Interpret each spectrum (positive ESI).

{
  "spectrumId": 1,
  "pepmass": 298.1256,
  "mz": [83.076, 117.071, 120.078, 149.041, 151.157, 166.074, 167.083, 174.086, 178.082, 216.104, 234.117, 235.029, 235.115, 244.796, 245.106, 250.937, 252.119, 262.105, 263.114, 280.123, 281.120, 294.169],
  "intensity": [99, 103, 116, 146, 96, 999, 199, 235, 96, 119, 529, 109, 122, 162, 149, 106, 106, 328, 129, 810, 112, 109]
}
Mass differences fit 2 H2O to 262.105, CH2O2 to 252.119. Retention 1.6 min.

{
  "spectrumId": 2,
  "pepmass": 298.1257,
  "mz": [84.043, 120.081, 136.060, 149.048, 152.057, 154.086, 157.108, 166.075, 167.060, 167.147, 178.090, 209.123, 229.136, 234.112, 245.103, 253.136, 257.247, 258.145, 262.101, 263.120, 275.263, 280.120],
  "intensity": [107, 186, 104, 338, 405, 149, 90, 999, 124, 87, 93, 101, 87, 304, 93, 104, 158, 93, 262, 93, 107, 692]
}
Mass differences fit CH2O2 + H2O to 234.112. Ion C14H20NO6+, likely [M+H]+ of C14H19NO6; structure open. This scan alone may not settle the call. Retention 1.7 min.
Chance of each structure for C14H19NO6 [M+H]+: 0.11 O=C(O)C(Cc1ccccc1)NCC(=O)C(O)C(O)CO; 0.89 something else

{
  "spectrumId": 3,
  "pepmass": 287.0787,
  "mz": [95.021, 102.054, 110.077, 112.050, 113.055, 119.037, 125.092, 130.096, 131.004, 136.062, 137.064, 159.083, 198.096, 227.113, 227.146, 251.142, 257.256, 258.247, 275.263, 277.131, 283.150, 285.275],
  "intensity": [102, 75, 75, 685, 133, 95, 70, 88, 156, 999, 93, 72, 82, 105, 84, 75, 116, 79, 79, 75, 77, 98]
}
Tentative composition C11H12N4NaO4+. Another ion of the same compound would help confirm this. Retention 1.7 min.

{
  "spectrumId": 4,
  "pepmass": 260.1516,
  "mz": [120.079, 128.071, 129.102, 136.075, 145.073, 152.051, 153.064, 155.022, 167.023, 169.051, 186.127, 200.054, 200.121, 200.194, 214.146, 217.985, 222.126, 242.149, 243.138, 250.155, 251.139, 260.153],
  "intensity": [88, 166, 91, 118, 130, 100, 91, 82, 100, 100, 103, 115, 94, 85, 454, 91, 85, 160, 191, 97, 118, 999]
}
Mass differences fit CH2O2 to 214.146. Tentative composition C12H22NO5+. This scan alone may not settle the call. Retention 1.7 min.

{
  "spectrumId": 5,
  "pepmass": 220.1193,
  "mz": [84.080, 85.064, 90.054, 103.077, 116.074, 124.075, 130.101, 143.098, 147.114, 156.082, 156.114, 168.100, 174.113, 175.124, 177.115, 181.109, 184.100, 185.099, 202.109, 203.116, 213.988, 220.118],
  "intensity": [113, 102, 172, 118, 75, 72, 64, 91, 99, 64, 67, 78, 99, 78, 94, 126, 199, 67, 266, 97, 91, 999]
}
Mass differences fit H2O to 202.109, 2 H2O to 184.100, HNCO to 177.115, CH2O2 to 174.113. Tentative composition C9H18NO5+. Retention 1.7 min.
Chance of each structure for C9H17NO5 [M+H]+: 0.26 pantothenic acid, CC(C)(CO)C(O)C(=O)NCCC(=O)O; 0.12 Hyacinthacine c4, CC1C(O)C(O)C2C(O)C(O)C(CO)N12; 0.04 Hyacinthacine c2, OCC1CC(O)C2C(O)C(O)C(CO)N12; 0.58 something else

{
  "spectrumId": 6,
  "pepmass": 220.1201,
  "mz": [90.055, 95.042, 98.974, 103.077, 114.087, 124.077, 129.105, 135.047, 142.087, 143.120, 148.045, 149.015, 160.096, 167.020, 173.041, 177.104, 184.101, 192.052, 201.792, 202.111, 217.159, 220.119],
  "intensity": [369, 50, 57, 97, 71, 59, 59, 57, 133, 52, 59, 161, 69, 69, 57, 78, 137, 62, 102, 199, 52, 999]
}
Mass differences fit H2O to 202.111, 2 H2O to 184.101. [M+H]+ of C9H17NO5; best candidate, uncertain: pantothenic acid, CC(C)(CO)C(O)C(=O)NCCC(=O)O. Retention 1.7 min.

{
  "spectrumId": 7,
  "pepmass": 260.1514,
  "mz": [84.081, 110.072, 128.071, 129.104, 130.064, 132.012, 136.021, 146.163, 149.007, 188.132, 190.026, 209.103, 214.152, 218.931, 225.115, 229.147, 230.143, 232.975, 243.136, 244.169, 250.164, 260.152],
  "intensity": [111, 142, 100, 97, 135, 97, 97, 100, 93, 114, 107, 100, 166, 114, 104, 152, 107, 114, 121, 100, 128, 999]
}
Mass differences fit CH2O to 230.143, H2O + NH3 to 225.115. Tentative composition C12H22NO5+. This scan alone may not settle the call. Retention 1.6 min.

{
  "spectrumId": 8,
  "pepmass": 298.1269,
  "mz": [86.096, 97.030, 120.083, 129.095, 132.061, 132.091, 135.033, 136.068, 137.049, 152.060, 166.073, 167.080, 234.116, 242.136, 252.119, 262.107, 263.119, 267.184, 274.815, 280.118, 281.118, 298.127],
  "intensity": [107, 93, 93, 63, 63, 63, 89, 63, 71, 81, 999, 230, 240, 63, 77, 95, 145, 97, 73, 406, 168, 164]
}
Mass differences fit H2O to 280.118. Ion formula C14H20NO6+; adduct and structure open. This scan alone may not settle the call. Retention 1.6 min.

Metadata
Species: Mus musculus
Mass spectrometer: maXis
Extract: ethanol-water (9:1)
Material: feces
Antibiotics: none
Genotype: Cd8a knockout
Treatment: normal chow diet
Method: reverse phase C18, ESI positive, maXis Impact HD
Health: CD8KO
Time: 11 months
Strain: C57Bl/6
Data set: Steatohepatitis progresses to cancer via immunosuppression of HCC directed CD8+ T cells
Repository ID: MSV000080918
